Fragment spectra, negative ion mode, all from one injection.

{"spectrum_id": 1, "parent_mz": 293.1760, "mz_array": [71.0122, 112.9842, 166.8903, 166.9033, 198.9696, 220.1464, 221.1541, 236.0800, 236.1050, 249.1873, 260.8498, 260.8777, 261.8802, 293.1764], "intensity_array": [42, 342, 95, 23, 26, 96, 632, 27, 999, 27, 40, 899, 47, 439], "assignment": ["", "", "", "", "", "", "C14H21O2- loss of C3H4O2", "", "C13H16O4-•", "", "", "", "", "C17H25O4- (precursor)"]}
Likely formula C17H26O4 ([M-H]-, ion C17H25O4-). This scan alone may not settle the call. The spectrum may be mixed. Retention time: 1702 s. Collision energy 21.5.

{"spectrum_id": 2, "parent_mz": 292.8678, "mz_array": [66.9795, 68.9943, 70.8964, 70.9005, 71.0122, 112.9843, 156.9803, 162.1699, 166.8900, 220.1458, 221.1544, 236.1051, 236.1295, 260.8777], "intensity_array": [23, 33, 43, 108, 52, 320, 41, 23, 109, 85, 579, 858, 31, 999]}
Reads as inorganic or metal-containing ion. This scan alone may not settle the call. The spectrum may be mixed. Retention time: 1697 s. Collision energy 21.5.

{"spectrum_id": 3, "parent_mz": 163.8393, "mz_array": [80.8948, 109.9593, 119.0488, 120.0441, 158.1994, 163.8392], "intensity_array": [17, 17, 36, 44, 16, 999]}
Reads as inorganic or metal-containing ion. This scan alone may not settle the call. Retention time: 1700 s. Collision energy 21.5.

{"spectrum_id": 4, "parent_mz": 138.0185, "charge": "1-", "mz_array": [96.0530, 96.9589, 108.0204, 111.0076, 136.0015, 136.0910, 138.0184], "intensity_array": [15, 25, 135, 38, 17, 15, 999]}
Reads as inorganic or metal-containing ion. This scan alone may not settle the call. Retention time: 1701 s. Collision energy 21.5.

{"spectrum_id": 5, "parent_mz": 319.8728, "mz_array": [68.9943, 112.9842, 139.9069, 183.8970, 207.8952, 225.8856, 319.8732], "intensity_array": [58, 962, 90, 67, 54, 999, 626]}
Reads as inorganic or metal-containing ion. Retention time: 1700 s. Collision energy 21.5.

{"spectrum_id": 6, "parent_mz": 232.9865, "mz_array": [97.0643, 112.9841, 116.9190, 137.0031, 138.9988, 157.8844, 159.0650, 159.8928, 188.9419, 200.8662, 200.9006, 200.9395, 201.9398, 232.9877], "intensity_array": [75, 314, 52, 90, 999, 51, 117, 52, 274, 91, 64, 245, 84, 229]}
Reads as inorganic or metal-containing ion. The spectrum may be mixed. Retention time: 1701 s. Collision energy 21.5.

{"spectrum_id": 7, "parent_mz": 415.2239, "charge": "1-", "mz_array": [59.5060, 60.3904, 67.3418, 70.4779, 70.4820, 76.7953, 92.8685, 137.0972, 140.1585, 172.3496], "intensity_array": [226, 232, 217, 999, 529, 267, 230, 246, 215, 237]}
Best ion formula, uncertain: C23H31N2O5-. Much of the strong signal is not assigned to this ion. Retention time: 1698 s. Collision energy 21.5.

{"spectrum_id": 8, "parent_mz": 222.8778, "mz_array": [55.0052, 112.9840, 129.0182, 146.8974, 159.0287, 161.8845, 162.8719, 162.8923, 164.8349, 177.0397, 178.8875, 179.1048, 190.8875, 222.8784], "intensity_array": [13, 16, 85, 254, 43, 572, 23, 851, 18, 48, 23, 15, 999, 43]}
Reads as inorganic or metal-containing ion. Retention time: 1699 s. Collision energy 21.5.

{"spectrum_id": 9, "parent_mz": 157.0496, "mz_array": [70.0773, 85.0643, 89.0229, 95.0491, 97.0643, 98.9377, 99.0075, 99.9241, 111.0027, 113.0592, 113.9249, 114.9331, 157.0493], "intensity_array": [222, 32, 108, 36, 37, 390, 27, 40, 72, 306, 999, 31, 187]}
Reads as inorganic or metal-containing ion. This scan alone may not settle the call. The spectrum may be mixed. Retention time: 1701 s. Collision energy 21.5.

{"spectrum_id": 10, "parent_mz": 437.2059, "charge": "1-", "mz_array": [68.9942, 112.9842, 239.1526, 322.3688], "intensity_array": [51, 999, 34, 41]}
Best ion formula, uncertain: C23H30N2NaO5-. Another ion of the same compound would help confirm this. Retention time: 1700 s. Collision energy 21.5.

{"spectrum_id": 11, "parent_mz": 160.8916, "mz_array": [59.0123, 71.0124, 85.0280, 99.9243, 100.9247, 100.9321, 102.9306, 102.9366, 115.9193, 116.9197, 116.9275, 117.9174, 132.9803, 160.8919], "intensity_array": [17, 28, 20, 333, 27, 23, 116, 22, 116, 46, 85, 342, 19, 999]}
Reads as inorganic or metal-containing ion. The spectrum may be mixed. Retention time: 1697 s. Collision energy 21.5.

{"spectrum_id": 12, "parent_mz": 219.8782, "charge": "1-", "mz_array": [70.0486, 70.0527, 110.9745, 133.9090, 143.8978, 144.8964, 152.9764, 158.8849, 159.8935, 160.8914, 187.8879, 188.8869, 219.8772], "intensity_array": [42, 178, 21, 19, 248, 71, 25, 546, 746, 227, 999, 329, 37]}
Reads as inorganic or metal-containing ion. Retention time: 1700 s. Collision energy 21.5.

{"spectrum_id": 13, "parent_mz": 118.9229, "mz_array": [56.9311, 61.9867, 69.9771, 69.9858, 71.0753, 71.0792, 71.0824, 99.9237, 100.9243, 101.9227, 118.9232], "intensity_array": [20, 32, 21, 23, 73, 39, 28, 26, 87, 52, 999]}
Reads as inorganic or metal-containing ion. The spectrum may be mixed. Retention time: 1701 s. Collision energy 21.5.

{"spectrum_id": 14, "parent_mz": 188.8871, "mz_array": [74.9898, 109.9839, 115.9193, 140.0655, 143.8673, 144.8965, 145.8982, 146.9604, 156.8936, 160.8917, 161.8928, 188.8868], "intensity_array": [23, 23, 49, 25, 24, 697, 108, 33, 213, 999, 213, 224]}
Reads as inorganic or metal-containing ion. Retention time: 1697 s. Collision energy 21.5.

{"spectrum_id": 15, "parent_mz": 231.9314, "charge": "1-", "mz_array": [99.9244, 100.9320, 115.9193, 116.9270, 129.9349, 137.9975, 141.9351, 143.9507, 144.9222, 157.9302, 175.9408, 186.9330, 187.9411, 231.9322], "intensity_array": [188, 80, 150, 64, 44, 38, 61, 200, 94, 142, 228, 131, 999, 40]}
Reads as inorganic or metal-containing ion. Retention time: 1700 s. Collision energy 21.5.

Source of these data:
Sample origin: Solanum lycopersicum
MS platform: Thermo Q Exactive Plus Orbitrap
Preparation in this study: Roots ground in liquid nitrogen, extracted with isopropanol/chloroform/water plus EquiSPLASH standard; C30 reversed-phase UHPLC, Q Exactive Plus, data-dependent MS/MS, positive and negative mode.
Treatment: control (no waterlogging)
Extract: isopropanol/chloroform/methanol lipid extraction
Material: roots
Method: C30 reversed phase, negative mode
Strain: Moneymaker
Data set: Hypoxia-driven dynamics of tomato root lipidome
